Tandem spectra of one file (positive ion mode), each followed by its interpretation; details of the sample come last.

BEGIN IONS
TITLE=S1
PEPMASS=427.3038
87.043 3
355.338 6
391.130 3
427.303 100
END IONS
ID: Ion formula probably C22H44NaO6+. This ion alone may not settle the call. RT = 41 s

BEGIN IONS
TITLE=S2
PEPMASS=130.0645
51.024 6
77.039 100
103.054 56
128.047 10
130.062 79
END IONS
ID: Mass differences fit HCN to 103.054. Formula candidates: C9H8N+ (59% of fragment height). Assuming C9H8N+: fragments: 103.054 C8H7+, 77.039 C6H5+, 51.024 C4H3+. RT = 42 s

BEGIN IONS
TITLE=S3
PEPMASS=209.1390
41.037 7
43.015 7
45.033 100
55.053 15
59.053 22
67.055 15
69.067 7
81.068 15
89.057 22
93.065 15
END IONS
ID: C9H21O5+; most likely C9H20O5 as [M+H]+. No structure assigned. This scan alone may not settle the call. RT = 42 s.
Chance of each structure for C9H20O5 [M+H]+: COCCOCCOCCOCCO (0.42) | not listed (0.58)

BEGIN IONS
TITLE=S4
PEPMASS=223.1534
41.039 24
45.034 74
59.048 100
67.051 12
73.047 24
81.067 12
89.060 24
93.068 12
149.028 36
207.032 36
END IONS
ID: C10H23O5+; most likely C10H22O5 as [M+H]+. No structure assigned. Likely class: Organooxygen compounds. This scan alone may not settle the call. RT = 42 s.
Chance of each structure for C10H22O5 [M+H]+: Tetraglyme, COCCOCCOCCOCCOC (0.23) | COCCOCCCOCCOCCO (in silico) (0.04) | CC(O)COC(C)COCCOCCO (in silico) (0.03) | not listed (0.70)

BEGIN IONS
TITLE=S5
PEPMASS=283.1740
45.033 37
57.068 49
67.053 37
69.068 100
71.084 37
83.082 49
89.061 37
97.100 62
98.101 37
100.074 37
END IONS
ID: Composition C12H27O7+; not identified further. This scan alone may not settle the call. Much of the strong signal is not assigned to this ion. The spectrum may be mixed. RT = 43 s

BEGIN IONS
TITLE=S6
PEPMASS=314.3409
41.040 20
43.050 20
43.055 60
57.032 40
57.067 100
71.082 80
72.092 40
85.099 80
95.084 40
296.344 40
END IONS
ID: Fragments with one fitting formula: 57.032 C3H5O+, 43.055 C3H7+, 41.040 C3H5+. The spectrum may be mixed. RT = 43 s

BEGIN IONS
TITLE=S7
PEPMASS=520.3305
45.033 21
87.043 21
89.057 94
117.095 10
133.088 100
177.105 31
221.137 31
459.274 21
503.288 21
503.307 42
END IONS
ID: Mass differences fit NH3 to 503.307. Ion formula probably C22H50NO12+. RT = 43 s

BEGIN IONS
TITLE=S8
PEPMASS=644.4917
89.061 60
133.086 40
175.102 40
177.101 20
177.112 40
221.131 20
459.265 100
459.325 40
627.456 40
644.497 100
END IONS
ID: Ion formula probably C32H70NO11+. This scan alone may not settle the call. RT = 43 s

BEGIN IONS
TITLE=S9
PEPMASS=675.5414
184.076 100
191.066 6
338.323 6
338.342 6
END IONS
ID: C37H76N2O6P+; most likely C37H75N2O6P as [M+H]+. No structure assigned. Likely class: Sphingolipids. RT = 43 s

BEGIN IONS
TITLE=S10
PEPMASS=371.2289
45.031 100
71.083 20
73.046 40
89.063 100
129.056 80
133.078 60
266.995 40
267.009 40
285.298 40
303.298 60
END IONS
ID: Ion formula probably C17H31N4O5+. The call may need more than this one scan. Much of the strong signal is not assigned to this ion. The spectrum may be mixed. RT = 44 s

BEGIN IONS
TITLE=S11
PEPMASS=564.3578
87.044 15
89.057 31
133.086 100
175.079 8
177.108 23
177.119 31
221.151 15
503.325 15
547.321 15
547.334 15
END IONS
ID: Mass differences fit NH3 to 547.334. Tentatively dodecaethylene glycol, OCCOCCOCCOCCOCCOCCOCCOCCOCCOCCOCCOCCO or a related isomer (C24H50O13, [M+NH4]+). This scan alone may not settle the call. RT = 45 s.
Chance of each structure for C24H50O13 [M+NH4]+: dodecaethylene glycol, OCCOCCOCCOCCOCCOCCOCCOCCOCCOCCOCCOCCO (0.32) | not listed (0.68)

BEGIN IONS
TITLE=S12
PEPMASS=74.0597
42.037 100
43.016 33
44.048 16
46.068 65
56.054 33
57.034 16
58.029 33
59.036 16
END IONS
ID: Mass differences fit CH2O to 44.048. Composition C3H8NO+; not identified further. This scan alone may not settle the call. Much of the strong signal is not assigned to this ion. RT = 45 s

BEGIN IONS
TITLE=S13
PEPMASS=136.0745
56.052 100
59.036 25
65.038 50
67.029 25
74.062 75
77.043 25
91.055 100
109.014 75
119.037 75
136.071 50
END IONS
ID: Fragments with one fitting formula: 91.055 C7H7+, 67.029 C3H3N2+. RT = 46 s

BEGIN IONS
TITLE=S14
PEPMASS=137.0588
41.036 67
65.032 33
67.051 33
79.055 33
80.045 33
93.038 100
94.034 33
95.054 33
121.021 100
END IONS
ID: Composition C8H9O2+; not identified further. This scan alone may not settle the call. Much of the strong signal is not assigned to this ion. RT = 46 s

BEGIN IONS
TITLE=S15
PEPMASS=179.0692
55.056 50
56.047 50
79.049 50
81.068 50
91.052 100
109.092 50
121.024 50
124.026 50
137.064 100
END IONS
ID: Composition C10H11O3+; not identified further. This scan alone may not settle the call. Much of the strong signal is not assigned to this ion. RT = 46 s

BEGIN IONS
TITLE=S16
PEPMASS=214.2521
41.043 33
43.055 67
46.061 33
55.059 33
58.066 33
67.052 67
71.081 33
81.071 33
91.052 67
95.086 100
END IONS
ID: Ion formula probably C14H32N+. The call may need more than this one scan. RT = 46 s

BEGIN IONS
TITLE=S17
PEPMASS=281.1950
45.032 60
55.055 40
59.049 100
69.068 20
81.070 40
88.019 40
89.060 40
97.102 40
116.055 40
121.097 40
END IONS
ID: Fragments with one fitting formula: 97.102 C7H13+, 89.060 C4H9O2+, 69.068 C5H9+, 59.049 C3H7O+, 55.055 C4H7+, 45.032 C2H5O+. The spectrum may be mixed. RT = 46 s

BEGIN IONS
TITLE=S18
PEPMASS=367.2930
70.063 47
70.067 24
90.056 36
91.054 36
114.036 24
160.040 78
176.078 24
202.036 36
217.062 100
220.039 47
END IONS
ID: Fragments with one fitting formula: 90.056 C3H8NO2+. The spectrum may be mixed. RT = 46 s

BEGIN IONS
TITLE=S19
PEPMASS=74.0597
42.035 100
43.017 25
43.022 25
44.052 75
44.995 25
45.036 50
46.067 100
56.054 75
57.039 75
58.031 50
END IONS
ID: Mass differences fit CH5N to 43.017. C3H8NO+; most likely C3H7NO as [M+H]+. No structure assigned. RT = 47 s

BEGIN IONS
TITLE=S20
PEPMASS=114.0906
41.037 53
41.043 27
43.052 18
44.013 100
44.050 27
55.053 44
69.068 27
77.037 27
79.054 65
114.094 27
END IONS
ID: Mass differences fit H2O + NH3 to 79.054, CH3NO to 69.068. [M+H]+ of C6H11NO, probably Caprolactam, OC1=NCCCCC1. Likely class: Lactams. RT = 47 s.
Chance of each structure for C6H11NO [M+H]+: Caprolactam, OC1=NCCCCC1 (0.78) | Cyclohexanone oxime, ON=C1CCCCC1 (0.09) | not listed (0.13)

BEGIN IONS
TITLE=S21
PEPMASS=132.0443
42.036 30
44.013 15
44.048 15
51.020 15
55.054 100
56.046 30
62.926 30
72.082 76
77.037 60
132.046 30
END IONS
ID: Ion formula probably C8H6NO+. This ion alone may not settle the call. Much of the strong signal is not assigned to this ion. RT = 47 s

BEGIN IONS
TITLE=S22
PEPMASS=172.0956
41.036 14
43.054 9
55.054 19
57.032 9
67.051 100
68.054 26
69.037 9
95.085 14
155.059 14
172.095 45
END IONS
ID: Ion formula probably C8H14NO3+. The call may need more than this one scan. Much of the strong signal is not assigned to this ion. The spectrum may be mixed. RT = 47 s

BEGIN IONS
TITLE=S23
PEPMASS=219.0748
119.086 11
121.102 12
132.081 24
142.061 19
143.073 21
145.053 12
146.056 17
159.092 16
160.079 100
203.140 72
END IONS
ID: Fragments with one fitting formula: 132.081 C9H10N+, 119.086 C9H11+. The spectrum may be mixed. RT = 47 s

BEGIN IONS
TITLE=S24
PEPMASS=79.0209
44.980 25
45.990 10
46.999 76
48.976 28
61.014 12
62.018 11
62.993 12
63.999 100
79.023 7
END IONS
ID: Ion formula probably C2H7OS+. This scan alone may not settle the call. Much of the strong signal is not assigned to this ion. RT = 47 s

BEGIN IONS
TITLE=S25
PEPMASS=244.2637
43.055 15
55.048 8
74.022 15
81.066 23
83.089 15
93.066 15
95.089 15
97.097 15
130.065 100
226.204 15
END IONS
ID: Ion formula probably C15H34NO+. This scan alone may not settle the call. The spectrum may be mixed. RT = 48 s

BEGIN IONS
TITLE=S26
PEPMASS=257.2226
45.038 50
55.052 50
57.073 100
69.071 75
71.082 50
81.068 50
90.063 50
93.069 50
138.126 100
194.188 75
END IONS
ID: Ion formula probably C14H29N2O2+. The call may need more than this one scan. Much of the strong signal is not assigned to this ion. The spectrum may be mixed. RT = 48 s

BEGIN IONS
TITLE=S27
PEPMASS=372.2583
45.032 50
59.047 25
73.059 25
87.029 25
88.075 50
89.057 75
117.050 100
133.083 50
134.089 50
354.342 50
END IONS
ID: Fragments with one fitting formula: 88.075 C4H10NO+, 45.032 C2H5O+. The spectrum may be mixed. RT = 48 s

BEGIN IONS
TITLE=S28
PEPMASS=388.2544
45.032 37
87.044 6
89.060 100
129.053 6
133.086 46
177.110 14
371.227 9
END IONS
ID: [M+NH4]+ of C16H34O9, probably Octaethylene glycol, OCCOCCOCCOCCOCCOCCOCCOCCO. Likely class: Organooxygen compounds. RT = 48 s.
Chance of each structure for C16H34O9 [M+NH4]+: Octaethylene glycol, OCCOCCOCCOCCOCCOCCOCCOCCO (0.85) | not listed (0.15)

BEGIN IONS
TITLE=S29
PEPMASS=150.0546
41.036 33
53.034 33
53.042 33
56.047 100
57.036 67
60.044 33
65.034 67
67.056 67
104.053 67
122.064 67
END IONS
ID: Ion formula probably C8H8NO2+. Much of the strong signal is not assigned to this ion. RT = 49 s

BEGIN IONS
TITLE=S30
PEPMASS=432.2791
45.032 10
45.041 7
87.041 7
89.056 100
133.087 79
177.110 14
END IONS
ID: Composition C18H42NO10+; not identified further. This scan alone may not settle the call. Much of the strong signal is not assigned to this ion. RT = 49 s

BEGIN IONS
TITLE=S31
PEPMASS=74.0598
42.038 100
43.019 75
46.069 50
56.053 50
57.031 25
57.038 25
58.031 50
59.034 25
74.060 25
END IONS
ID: Composition C3H8NO+; not identified further. RT = 49 s

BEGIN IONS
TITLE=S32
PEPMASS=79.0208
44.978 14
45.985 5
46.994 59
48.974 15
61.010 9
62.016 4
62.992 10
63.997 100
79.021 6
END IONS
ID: Mass differences fit CH4O to 46.994. Composition C2H7OS+; not identified further. Likely class: Sulfoxides. RT = 49 s

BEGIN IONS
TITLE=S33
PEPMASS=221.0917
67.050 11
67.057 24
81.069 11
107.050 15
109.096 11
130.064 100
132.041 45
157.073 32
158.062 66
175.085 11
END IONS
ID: Mass differences fit CH2O2 to 175.085. Ion formula probably C11H13N2O3+. The call may need more than this one scan. RT = 49 s.
Chance of each structure for C11H12N2O3 [M+H]+: Oxindolylalanine, NC(CC1C(=O)Nc2ccccc21)C(=O)O (0.30) | O=C(O)C1CC2c3ccccc3NOC2N1 (0.05) | not listed (0.65)

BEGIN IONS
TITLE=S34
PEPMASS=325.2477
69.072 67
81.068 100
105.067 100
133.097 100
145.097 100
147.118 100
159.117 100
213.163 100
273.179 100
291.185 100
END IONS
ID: Ion formula probably C18H33N2O3+. The call may need more than this one scan. RT = 50 s

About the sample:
Organism: Homo sapiens
Instrument: ABI Sciex 6600 TripleTOF
Genotype: wild type
Material: Cultured cells
Strain: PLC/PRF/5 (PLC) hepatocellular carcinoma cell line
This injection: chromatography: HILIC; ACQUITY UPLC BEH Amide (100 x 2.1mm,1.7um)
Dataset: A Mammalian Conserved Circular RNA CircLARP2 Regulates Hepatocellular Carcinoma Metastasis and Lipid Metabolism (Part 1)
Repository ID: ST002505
